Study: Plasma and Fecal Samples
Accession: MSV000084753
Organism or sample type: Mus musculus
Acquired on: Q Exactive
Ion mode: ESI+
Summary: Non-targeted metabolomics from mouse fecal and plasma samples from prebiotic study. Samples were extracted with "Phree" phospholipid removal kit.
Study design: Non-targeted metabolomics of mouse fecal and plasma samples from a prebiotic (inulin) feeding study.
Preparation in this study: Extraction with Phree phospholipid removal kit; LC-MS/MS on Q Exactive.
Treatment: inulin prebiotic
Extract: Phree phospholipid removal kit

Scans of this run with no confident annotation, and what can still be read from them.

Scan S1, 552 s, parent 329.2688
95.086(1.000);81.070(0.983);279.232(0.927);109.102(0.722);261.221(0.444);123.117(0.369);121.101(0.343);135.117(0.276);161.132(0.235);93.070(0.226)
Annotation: Tentatively the lipid FA 18:1;O2 methyl ester (C19H36O4, [M+H]+).
Peak assignments: 279.232 C18H31O2+; 261.221 C18H29O+; 161.132 C12H17+; 135.117 C10H15+; 123.117 C9H15+; 121.101 C9H13+; 109.102 C8H13+; 95.086 C7H11+; 93.070 C7H9+; 81.070 C6H9+

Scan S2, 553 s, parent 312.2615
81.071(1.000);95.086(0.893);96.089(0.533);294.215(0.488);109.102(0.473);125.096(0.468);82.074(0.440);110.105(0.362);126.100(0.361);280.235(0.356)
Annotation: The ion is C19H35O3+. What was isolated is the M+1 isotope of that ion.

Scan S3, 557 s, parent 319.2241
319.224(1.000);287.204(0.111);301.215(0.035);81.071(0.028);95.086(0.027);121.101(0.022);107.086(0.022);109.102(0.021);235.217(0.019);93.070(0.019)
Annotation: The ion is C18H32NaO3+. This ion alone may not settle the call.
Peak assignments: 319.224 precursor; 301.215 C18H30NaO2+; 121.101 C9H13+; 109.102 C8H13+; 107.086 C8H11+; 95.086 C7H11+; 93.070 C7H9+; 81.071 C6H9+

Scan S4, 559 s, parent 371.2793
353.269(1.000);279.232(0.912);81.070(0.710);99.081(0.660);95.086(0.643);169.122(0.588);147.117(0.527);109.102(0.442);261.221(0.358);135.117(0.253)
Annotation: Likely the lipid MG 18:2;O (C21H38O5, [M+H]+).
Peak assignments: 353.269 C21H37O4+; 279.232 C18H31O2+; 261.221 C18H29O+; 169.122 C10H17O2+; 147.117 C11H15+; 135.117 C10H15+; 109.102 C8H13+; 99.081 C6H11O+; 95.086 C7H11+; 81.070 C6H9+

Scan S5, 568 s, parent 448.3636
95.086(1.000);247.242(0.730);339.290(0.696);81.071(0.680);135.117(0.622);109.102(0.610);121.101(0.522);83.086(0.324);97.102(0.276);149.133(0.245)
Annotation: [M+NH4]+ of C24H46O6; a weak lead is [2-(2,3-dihydroxypropoxy)-3-hydroxypropyl] octadec-9-enoate, CCCCCCCCC=CCCCCCCCC(=O)OCC(CO)OCC(O)CO or something close to it. Class: Glycerolipids.
Chance of each structure for C24H46O6 [M+NH4]+: Diglyceryl monooleate, CCCCCCCCC=CCCCCCCCC(=O)OCC(O)COCC(O)CO 0.23; [2-(2,3-dihydroxypropoxy)-3-hydroxypropyl] octadec-9-enoate, CCCCCCCCC=CCCCCCCCC(=O)OCC(CO)OCC(O)CO 0.09; CCCCCCCCC=CCCCCCCCC(=O)OC(CO)COCC(O)CO 0.08; not listed 0.60
Peak assignments: 339.290 C21H39O3+; 149.133 C11H17+; 135.117 C10H15+; 121.101 C9H13+; 109.102 C8H13+; 97.102 C7H13+; 95.086 C7H11+; 83.086 C6H11+; 81.071 C6H9+

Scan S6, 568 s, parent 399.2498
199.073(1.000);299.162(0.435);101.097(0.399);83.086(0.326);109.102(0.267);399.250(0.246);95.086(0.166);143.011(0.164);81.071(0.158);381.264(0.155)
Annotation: Likely Tri(butoxyethyl)phosphate, CCCCOCCOP(=O)(OCCOCCCC)OCCOCCCC (C18H39O7P, [M+H]+). Class: Organic phosphoric acids and derivatives.
Chance of each structure for C18H39O7P [M+H]+: Tri(butoxyethyl)phosphate, CCCCOCCOP(=O)(OCCOCCCC)OCCOCCCC 0.81; not listed 0.19
Peak assignments: 399.250 precursor; 299.162 C12H28O6P+ (*OP(=O)(OCCOCCCC)OCCOCCCC); 199.073 C6H16O5P+; 143.011 C2H8O5P+; 109.102 C8H13+; 101.097 C6H13O+ (*CCOCCCC); 95.086 C7H11+; 83.086 C6H11+; 81.071 C6H9+

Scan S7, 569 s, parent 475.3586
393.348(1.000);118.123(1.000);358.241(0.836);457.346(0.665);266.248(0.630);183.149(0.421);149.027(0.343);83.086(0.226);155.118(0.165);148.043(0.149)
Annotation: Small ions: 155.118 C8H15N2O+, 118.123 C6H16NO+, 83.086 C6H11+.

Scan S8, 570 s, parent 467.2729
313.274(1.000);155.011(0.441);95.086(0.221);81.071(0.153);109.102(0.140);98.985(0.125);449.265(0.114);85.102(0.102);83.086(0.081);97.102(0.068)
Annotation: Ranked ion formulas (unconfirmed): C22H40N2NaO7+ 0.62. The first would be C22H40N2O7 as [M+Na]+. Assuming C22H40N2NaO7+: peaks explained: 449.265 C22H38N2NaO6+, 313.274 C19H37O3+, 109.102 C8H13+, 97.102 C7H13+, 95.086 C7H11+, 85.102 C6H13+, 83.086 C6H11+, 81.071 C6H9+.

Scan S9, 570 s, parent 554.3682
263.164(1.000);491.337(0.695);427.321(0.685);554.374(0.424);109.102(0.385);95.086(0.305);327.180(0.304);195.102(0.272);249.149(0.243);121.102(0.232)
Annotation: Ion C30H52NO8+, likely [M+NH4]+ of C30H48O8; structure open.
Peak assignments: 554.374 precursor; 491.337 C29H47O6+; 427.321 C28H43O3+; 327.180 C17H27O6+; 263.164 C16H23O3+; 249.149 C15H21O3+; 195.102 C11H15O3+; 121.102 C9H13+; 109.102 C8H13+; 95.086 C7H11+

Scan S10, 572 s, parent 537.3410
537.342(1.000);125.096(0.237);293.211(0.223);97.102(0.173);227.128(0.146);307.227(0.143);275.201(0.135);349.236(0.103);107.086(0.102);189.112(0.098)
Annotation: Small ions: 125.096 C8H13O+, 107.086 C8H11+, 97.102 C7H13+. Ranked ion formulas (unconfirmed): C28H50NaO8+ 0.13.

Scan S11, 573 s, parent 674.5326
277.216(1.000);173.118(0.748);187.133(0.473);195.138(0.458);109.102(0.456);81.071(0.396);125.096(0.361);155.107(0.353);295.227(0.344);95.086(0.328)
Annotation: Small ions: 173.118 C9H17O3+, 155.107 C9H15O2+, 125.096 C8H13O+, 109.102 C8H13+, 95.086 C7H11+, 81.071 C6H9+.

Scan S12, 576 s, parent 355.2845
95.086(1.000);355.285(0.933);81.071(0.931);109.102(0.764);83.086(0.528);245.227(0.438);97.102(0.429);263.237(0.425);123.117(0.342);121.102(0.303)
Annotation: Ion C21H39O4+, likely [M+H]+ of C21H38O4; structure open.
Peak assignments: 355.285 precursor; 263.237 C18H31O+; 245.227 C18H29+; 123.117 C9H15+; 121.102 C9H13+; 109.102 C8H13+; 97.102 C7H13+; 95.086 C7H11+; 83.086 C6H11+; 81.071 C6H9+

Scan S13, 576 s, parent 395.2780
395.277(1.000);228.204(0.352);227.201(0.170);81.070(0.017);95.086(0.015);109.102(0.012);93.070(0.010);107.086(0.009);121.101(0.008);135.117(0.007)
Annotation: Best ion formula, uncertain: C21H40NaO5+. This ion alone may not settle the call.

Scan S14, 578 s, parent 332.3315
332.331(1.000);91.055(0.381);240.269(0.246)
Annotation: Benzyl-dimethyl-tetradecylammonium, CCCCCCCCCCCCCC[N+](C)(C)Cc1ccccc1 or a close isomer (C23H42N, [M]+). Class: Benzene and substituted derivatives.
Chance of each structure for C23H42N [M]+: Benzyl-dimethyl-tetradecylammonium, CCCCCCCCCCCCCC[N+](C)(C)Cc1ccccc1 0.97; not listed 0.03
Peak assignments: 332.331 precursor; 240.269 C16H34N+; 91.055 C7H7+

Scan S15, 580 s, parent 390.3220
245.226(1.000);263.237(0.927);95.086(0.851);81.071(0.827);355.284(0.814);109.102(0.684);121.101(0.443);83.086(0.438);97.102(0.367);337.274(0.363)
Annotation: Likely the lipid MG 18:1;O (C21H40O5, [M+NH4]+).
Peak assignments: 355.284 C21H39O4+; 337.274 C21H37O3+; 263.237 C18H31O+; 245.226 C18H29+; 121.101 C9H13+; 109.102 C8H13+; 97.102 C7H13+; 95.086 C7H11+; 83.086 C6H11+; 81.071 C6H9+

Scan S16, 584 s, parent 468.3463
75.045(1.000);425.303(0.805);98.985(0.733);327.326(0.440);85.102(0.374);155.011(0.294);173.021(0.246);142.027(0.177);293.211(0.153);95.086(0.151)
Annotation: Tentatively the lipid LPE O-18:0 (C23H50NO6P, [M+H]+).
Peak assignments: 425.303 C21H46O6P+; 327.326 C21H43O2+; 173.021 C3H10O6P+; 155.011 C3H8O5P+; 142.027 C2H9NO4P+; 98.985 H4O4P+; 95.086 C7H11+; 85.102 C6H13+; 75.045 C3H7O2+

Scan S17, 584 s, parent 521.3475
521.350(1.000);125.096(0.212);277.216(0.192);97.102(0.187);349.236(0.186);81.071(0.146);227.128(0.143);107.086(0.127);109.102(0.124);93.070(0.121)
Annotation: Best ion formula, uncertain: C30H49O7+.
Peak assignments: 521.350 precursor; 277.216 C18H29O2+; 227.128 C12H19O4+; 125.096 C8H13O+; 109.102 C8H13+; 107.086 C8H11+; 97.102 C7H13+; 93.070 C7H9+; 81.071 C6H9+

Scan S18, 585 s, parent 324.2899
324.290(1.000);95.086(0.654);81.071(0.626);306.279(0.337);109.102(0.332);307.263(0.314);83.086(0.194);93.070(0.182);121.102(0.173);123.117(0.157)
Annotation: Ion C20H38NO2+, likely [M+H]+ of C20H37NO2; structure open.
Peak assignments: 324.290 precursor; 307.263 C20H35O2+; 306.279 C20H36NO+; 123.117 C9H15+; 121.102 C9H13+; 109.102 C8H13+; 95.086 C7H11+; 93.070 C7H9+; 83.086 C6H11+; 81.071 C6H9+

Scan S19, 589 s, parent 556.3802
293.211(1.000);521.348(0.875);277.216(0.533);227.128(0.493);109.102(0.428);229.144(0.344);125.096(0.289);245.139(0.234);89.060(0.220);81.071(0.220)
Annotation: Small ions: 125.096 C8H13O+, 109.102 C8H13+, 89.060 C4H9O2+, 81.071 C6H9+. Commonly read as 89.060 (polyethylene glycol unit), though other structures fit.

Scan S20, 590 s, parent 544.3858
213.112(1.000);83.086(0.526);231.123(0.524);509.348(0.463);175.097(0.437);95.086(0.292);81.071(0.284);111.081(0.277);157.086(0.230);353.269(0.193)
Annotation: Best ion formula, uncertain: C29H54NO8+. This ion alone may not settle the call.
Peak assignments: 509.348 C29H49O7+; 353.269 C21H37O4+; 231.123 C11H19O5+; 213.112 C11H17O4+; 175.097 C8H15O4+; 157.086 C8H13O3+; 111.081 C7H11O+; 95.086 C7H11+; 83.086 C6H11+; 81.071 C6H9+

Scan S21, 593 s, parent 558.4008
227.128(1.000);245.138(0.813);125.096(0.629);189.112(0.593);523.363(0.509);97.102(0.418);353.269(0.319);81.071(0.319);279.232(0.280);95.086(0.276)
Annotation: Best ion formula, uncertain: C30H56NO8+.
Peak assignments: 523.363 C30H51O7+; 353.269 C21H37O4+; 279.232 C18H31O2+; 245.138 C12H21O5+; 227.128 C12H19O4+; 189.112 C9H17O4+; 125.096 C8H13O+; 97.102 C7H13+; 95.086 C7H11+; 81.071 C6H9+

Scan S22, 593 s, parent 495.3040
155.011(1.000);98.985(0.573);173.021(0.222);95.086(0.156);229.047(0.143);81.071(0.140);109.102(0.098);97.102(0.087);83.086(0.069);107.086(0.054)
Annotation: Small ions: 109.102 C8H13+, 107.086 C8H11+, 97.102 C7H13+, 95.086 C7H11+, 83.086 C6H11+, 81.071 C6H9+.

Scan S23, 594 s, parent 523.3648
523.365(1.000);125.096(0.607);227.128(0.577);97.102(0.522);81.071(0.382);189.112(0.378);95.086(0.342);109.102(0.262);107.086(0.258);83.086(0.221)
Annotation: Best ion formula, uncertain: C30H51O7+.
Peak assignments: 523.365 precursor; 227.128 C12H19O4+; 189.112 C9H17O4+; 125.096 C8H13O+; 109.102 C8H13+; 107.086 C8H11+; 97.102 C7H13+; 95.086 C7H11+; 83.086 C6H11+; 81.071 C6H9+

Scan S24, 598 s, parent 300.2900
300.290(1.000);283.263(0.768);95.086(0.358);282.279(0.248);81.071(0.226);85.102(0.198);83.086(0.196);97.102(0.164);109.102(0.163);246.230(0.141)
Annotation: [M+H]+ of C18H37NO2; probably Palmitoylethanolamide, CCCCCCCCCCCCCCCC(=O)NCCO or a near isomer. Class: Organonitrogen compounds.
Chance of each structure for C18H37NO2 [M+H]+: Palmitoylethanolamide, CCCCCCCCCCCCCCCC(=O)NCCO 0.73; 2-aminoethyl hexadecanoate, CCCCCCCCCCCCCCCC(=O)OCCN 0.04; not listed 0.23
Peak assignments: 300.290 precursor; 283.263 C18H35O2+; 282.279 C18H36NO+; 109.102 C8H13+; 97.102 C7H13+; 95.086 C7H11+; 85.102 C6H13+; 83.086 C6H11+; 81.071 C6H9+

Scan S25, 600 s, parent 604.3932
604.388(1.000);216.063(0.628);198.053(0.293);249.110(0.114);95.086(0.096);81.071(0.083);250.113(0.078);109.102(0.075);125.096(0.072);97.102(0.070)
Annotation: Small ions: 125.096 C8H13O+, 109.102 C8H13+, 97.102 C7H13+, 95.086 C7H11+, 81.071 C6H9+.

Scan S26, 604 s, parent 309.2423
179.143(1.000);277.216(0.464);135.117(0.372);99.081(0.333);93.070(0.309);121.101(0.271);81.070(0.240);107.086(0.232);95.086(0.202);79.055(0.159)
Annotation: Tentatively the lipid FA 18:3;O methyl ester (C19H32O3, [M+H]+).
Peak assignments: 277.216 C18H29O2+; 179.143 C12H19O+; 135.117 C10H15+; 121.101 C9H13+; 107.086 C8H11+; 99.081 C6H11O+; 95.086 C7H11+; 93.070 C7H9+; 81.070 C6H9+; 79.055 C6H7+

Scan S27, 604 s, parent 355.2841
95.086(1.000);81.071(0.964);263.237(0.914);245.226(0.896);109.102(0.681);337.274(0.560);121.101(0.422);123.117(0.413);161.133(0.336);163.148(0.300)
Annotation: Ion C21H39O4+, likely [M+H]+ of C21H38O4; structure open.
Peak assignments: 337.274 C21H37O3+; 263.237 C18H31O+; 245.226 C18H29+; 163.148 C12H19+; 161.133 C12H17+; 123.117 C9H15+; 121.101 C9H13+; 109.102 C8H13+; 95.086 C7H11+; 81.071 C6H9+

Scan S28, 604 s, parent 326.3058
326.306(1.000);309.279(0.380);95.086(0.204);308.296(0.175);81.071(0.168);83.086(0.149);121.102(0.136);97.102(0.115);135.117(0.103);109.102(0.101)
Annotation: Tentatively the lipid NAE 18:1 (C20H39NO2, [M+H]+).
Peak assignments: 326.306 precursor; 309.279 C20H37O2+; 308.296 C20H38NO+; 135.117 C10H15+; 121.102 C9H13+; 109.102 C8H13+; 97.102 C7H13+; 95.086 C7H11+; 83.086 C6H11+; 81.071 C6H9+

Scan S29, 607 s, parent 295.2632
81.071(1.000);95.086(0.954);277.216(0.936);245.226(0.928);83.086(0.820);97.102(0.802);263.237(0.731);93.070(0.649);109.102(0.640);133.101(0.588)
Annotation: Tentatively the lipid FA 18:1;O methyl ester (C19H36O3, [M+H-H2O]+).
Peak assignments: 263.237 C18H31O+; 245.226 C18H29+; 133.101 C10H13+; 109.102 C8H13+; 97.102 C7H13+; 95.086 C7H11+; 93.070 C7H9+; 83.086 C6H11+; 81.071 C6H9+

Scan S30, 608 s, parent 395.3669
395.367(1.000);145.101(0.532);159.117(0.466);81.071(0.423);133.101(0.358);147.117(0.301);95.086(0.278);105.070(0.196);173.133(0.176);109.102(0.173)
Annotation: Best ion formula, uncertain: C29H47+. Class: Steroids and steroid derivatives.
Chance of each structure: Ikshusterol, CCC(CCC(C)C1CCC2C3C(O)C=C4CC(O)CCC4(C)C3CCC12C)C(C)C as [M+H-2H2O]+ 0.19; Stigmast-4-ene-3,6-diol, CCC(CCC(C)C1CCC2C3CC(O)C4=CC(O)CCC4(C)C3CCC12C)C(C)C as [M+H-2H2O]+ 0.04; CCC(CCC(C)C1CCC2C3C=CC4=CC=CCC4(C)C3CCC12C)C(C)C as [M+H]+ 0.04; not listed 0.73
Peak assignments: 395.367 precursor; 173.133 C13H17+; 159.117 C12H15+; 147.117 C11H15+; 145.101 C11H13+; 133.101 C10H13+; 109.102 C8H13+; 105.070 C8H9+; 95.086 C7H11+; 81.071 C6H9+
